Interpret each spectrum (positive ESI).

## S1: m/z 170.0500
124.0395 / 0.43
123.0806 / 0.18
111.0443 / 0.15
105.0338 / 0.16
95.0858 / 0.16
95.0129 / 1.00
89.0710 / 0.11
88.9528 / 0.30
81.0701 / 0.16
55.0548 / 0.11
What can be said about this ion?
Small ions: 123.0806 C8H11O+, 95.0858 C7H11+, 81.0701 C6H9+, 55.0548 C4H7+. No confident formula. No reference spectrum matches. tR 109 s.

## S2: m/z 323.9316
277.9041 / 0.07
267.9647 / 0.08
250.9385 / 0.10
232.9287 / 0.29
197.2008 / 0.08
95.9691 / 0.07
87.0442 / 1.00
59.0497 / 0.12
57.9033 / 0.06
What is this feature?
Small ions: 87.0442 C4H7O2+, 59.0497 C3H7O+. No confident formula. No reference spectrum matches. tR 237 s.

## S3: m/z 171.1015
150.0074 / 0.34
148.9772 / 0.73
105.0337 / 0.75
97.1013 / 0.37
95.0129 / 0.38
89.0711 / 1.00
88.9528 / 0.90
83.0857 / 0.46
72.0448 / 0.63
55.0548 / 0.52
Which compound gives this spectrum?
The ion is C9H15O3+. This scan alone may not settle the call. Much of the strong signal is not assigned to this ion. tR 148 s.

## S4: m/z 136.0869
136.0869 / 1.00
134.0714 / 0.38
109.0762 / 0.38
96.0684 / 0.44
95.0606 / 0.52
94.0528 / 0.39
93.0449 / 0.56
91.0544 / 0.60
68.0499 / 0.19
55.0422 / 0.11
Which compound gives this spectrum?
The ion is C7H10N3+. Confidence 1.00. tR 439 s.
Assigned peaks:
68.0499 C4H6N+
93.0449 C5H5N2+
94.0528 C5H6N2+•
95.0606 C5H7N2+
109.0762 C6H9N2+
136.0869 C7H10N3+ (precursor)

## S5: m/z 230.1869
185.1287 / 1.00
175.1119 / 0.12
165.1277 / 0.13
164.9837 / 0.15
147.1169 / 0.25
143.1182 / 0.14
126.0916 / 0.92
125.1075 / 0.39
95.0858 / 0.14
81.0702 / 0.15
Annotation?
Tentative composition C11H24N3O2+. This spectrum alone may not be enough to confirm it. Confidence 0.83. tR 119 s.
Assigned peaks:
81.0702 C6H9+
95.0858 C7H11+
125.1075 C7H13N2+
126.0916 C7H12NO+
143.1182 C7H15N2O+
185.1287 C9H17N2O2+

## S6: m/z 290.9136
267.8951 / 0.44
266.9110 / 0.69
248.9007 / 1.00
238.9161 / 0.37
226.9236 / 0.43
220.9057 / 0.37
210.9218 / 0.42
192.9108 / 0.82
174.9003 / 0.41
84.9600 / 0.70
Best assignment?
Reads as inorganic or metal-containing ion. Confidence 0.80. tR 480 s.

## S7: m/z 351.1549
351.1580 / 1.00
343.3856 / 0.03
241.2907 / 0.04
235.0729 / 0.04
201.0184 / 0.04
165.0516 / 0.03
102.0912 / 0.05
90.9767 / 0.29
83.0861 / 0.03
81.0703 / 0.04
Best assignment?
Small ions: 83.0861 C6H11+, 81.0703 C6H9+. No confident formula. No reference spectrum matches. tR 227 s.

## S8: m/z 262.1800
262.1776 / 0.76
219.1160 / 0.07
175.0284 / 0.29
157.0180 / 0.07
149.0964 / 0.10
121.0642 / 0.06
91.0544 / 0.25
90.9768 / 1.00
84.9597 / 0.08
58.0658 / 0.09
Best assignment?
Small ions: 149.0964 C10H13O+, 91.0544 C7H7+, 58.0658 C3H8N+. No confident formula. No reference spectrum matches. tR 254 s.

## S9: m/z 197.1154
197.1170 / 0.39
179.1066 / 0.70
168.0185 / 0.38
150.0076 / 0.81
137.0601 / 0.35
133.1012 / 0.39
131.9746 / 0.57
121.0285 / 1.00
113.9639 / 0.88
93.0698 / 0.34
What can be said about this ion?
Small ions: 133.1012 C10H13+, 93.0698 C7H9+. No confident formula. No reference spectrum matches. tR 257 s.

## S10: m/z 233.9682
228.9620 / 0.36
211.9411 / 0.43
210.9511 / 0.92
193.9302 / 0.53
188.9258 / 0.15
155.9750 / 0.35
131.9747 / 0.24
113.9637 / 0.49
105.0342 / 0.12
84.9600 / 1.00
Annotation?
Reads as inorganic or metal-containing ion. Confidence 0.80. tR 496 s.

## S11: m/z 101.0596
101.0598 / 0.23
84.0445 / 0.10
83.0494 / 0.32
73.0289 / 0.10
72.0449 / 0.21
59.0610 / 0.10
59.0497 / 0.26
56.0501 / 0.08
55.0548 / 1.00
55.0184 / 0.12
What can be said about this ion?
C5H9O2+; most likely C5H8O2 as [M+H]+. No structure assigned. Confidence 0.90. tR 10 s.
Assigned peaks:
55.0184 C3H3O+
55.0548 C4H7+
59.0497 C3H7O+
73.0289 C3H5O2+
83.0494 C5H7O+
101.0598 C5H9O2+ (precursor)
Candidates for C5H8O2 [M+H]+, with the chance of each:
0.13 5-valerolactone, O=C1CCCCO1
0.06 2(3H)-Furanone, dihydro-3-methyl-, (R)-, CC1CCOC1=O
0.04 Gamma-Valerolactone, CC1CCC(=O)O1
0.77 other

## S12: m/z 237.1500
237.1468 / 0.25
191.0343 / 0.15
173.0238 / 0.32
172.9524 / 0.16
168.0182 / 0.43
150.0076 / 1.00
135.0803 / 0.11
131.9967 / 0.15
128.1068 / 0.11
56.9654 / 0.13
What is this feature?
Tentative composition C14H21O3+. This scan alone may not settle the call. Much of the strong signal is not assigned to this ion. tR 165 s.

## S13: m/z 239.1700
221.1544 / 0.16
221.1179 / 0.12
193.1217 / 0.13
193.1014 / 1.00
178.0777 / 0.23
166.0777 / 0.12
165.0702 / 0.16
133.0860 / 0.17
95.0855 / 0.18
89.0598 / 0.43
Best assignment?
No confident formula. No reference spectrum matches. tR 119 s.

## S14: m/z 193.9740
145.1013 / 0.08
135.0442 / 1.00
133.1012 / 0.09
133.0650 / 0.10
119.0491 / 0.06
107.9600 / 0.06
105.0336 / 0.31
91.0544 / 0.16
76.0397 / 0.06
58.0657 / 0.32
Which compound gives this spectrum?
No confident formula. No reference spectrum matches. tR 206 s.

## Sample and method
Species: Homo sapiens
Instrument: Q Exactive
Study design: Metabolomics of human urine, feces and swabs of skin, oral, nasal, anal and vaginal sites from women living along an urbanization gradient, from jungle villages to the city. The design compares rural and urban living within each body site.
This injection: method: C18 positive ESI, Q Exactive
Title: Amerindians UrbanizationGradient
